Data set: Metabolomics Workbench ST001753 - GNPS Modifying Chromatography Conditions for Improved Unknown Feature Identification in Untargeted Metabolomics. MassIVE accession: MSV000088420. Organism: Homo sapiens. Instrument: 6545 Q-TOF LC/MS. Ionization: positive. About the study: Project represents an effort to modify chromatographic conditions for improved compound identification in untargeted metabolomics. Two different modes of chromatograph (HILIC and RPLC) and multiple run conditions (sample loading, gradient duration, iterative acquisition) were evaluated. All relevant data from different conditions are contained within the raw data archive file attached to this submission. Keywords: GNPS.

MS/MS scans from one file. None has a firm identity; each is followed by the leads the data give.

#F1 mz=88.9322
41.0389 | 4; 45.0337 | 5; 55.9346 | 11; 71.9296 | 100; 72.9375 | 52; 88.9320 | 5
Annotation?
Reads as inorganic or metal-containing ion. Estimated probability 0.80.

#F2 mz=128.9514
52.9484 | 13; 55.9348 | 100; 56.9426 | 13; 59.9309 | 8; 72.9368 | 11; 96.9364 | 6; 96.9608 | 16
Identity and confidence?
Reads as inorganic or metal-containing ion. Estimated probability 0.80.

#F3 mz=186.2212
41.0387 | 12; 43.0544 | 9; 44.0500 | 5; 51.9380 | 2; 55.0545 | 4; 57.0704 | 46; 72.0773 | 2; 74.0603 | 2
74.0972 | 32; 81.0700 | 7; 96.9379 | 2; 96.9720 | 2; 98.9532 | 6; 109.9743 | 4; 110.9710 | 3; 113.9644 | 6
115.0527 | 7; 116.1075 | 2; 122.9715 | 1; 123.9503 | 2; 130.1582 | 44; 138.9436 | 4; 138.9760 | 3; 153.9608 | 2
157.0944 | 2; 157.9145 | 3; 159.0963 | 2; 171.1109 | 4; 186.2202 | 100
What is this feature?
Tentative composition C12H28N+. This spectrum alone may not be enough to confirm it. Estimated probability 0.81.
Peak assignments: 41.0387 = C3H5+ (C9H23N lost) | 43.0544 = C3H7+ (C9H21N lost) | 44.0500 = C2H6N+ (C10H22 lost) | 55.0545 = C4H7+ (C8H21N lost) | 57.0704 = C4H9+ (C8H19N lost) | 74.0972 = C4H12N+ (C8H16 lost) | 130.1582 = C8H20N+ (C4H8 lost) | 186.2202 = C12H28N+ precursor

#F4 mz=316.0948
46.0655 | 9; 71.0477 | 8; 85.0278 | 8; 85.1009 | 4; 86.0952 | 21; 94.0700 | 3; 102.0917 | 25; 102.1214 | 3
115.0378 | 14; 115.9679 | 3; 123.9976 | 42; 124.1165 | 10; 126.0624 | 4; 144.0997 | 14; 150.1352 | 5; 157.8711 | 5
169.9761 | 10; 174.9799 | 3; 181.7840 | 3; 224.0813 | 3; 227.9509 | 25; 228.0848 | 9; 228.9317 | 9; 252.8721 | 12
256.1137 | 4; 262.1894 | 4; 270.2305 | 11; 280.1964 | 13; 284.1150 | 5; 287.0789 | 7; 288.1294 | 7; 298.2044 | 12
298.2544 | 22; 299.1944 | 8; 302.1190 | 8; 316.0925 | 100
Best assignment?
Small ions: 102.0917 C5H12NO+, 85.1009 C6H13+, 85.0278 C4H5O2+, 46.0655 C2H8N+. Formula: undetermined. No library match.

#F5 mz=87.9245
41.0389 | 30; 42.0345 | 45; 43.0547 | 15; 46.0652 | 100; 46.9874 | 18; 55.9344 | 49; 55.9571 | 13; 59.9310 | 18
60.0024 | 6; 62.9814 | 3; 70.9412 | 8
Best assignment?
Formula: undetermined. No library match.

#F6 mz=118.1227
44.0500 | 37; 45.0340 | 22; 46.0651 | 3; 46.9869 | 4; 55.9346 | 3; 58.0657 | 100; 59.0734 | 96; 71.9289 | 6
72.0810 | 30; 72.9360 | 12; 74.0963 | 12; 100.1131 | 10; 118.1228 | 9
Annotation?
Likely N,N-Diethylethanolamine, CCN(CC)CCO (C6H15NO, [M+H]+). Likely class: Organonitrogen compounds. Estimated probability 0.79.
Possible structures for C6H15NO [M+H]+ (probability): N,N-Diethylethanolamine, CCN(CC)CCO 79% | other 21%
Peak assignments: 44.0500 = C2H6N+ (C4H10O lost) | 45.0340 = C2H5O+ (C4H11N lost) | 58.0657 = C3H8N+ (C3H8O lost) | 72.0810 = C4H10N+ (C2H6O lost) | 74.0963 = C4H12N+ (C2H4O lost) | 118.1228 = C6H16NO+ precursor

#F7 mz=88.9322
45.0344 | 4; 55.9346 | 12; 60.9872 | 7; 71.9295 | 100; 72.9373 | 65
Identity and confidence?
Reads as inorganic or metal-containing ion. Estimated probability 0.80.

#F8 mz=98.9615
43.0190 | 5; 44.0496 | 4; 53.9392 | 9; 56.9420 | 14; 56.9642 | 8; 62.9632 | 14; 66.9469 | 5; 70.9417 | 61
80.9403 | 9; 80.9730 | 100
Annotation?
Reads as inorganic or metal-containing ion. Estimated probability 0.80.

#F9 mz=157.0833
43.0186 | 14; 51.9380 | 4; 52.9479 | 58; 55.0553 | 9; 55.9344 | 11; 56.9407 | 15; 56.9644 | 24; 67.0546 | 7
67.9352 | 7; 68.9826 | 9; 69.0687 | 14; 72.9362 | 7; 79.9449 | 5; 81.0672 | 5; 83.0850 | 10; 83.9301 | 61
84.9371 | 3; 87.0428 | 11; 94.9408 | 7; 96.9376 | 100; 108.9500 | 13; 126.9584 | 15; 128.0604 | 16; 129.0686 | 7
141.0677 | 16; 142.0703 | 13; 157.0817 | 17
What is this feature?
Formula: undetermined. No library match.

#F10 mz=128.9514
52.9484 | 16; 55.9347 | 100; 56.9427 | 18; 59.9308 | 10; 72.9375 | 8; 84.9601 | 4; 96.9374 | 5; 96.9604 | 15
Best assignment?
Reads as inorganic or metal-containing ion. Estimated probability 0.80.

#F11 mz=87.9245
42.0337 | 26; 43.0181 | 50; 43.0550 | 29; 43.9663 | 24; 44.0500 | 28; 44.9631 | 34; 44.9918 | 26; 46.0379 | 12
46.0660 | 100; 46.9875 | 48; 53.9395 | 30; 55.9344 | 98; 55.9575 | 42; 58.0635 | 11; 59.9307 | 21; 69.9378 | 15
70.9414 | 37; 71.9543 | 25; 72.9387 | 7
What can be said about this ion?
Formula: undetermined. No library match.

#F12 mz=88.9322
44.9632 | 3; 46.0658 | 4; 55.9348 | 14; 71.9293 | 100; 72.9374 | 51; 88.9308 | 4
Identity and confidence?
Reads as inorganic or metal-containing ion. Estimated probability 0.80.

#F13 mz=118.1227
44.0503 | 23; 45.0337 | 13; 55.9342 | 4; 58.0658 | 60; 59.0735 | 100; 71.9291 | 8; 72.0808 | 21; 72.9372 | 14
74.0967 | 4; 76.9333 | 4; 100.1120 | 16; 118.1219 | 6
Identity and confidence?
[M+H]+ of C6H15NO; best candidate, uncertain: N,N-Diethylethanolamine, CCN(CC)CCO. This spectrum alone may not be enough to confirm it. Estimated probability 0.55.
Possible structures for C6H15NO [M+H]+ (probability): N,N-Diethylethanolamine, CCN(CC)CCO 55% | other 45%
Peak assignments: 44.0503 = C2H6N+ (C4H10O lost) | 45.0337 = C2H5O+ (C4H11N lost) | 58.0658 = C3H8N+ (C3H8O lost) | 72.0808 = C4H10N+ (C2H6O lost) | 74.0967 = C4H12N+ (C2H4O lost) | 100.1120 = C6H14N+ (H2O lost) | 118.1219 = C6H16NO+ precursor

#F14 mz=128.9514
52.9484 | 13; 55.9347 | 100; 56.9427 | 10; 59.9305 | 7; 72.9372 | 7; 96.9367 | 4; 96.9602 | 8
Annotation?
Reads as inorganic or metal-containing ion. Estimated probability 0.80.

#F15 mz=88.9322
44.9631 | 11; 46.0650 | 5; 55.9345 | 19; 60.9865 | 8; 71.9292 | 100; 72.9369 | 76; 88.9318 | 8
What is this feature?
Reads as inorganic or metal-containing ion. Estimated probability 0.80.
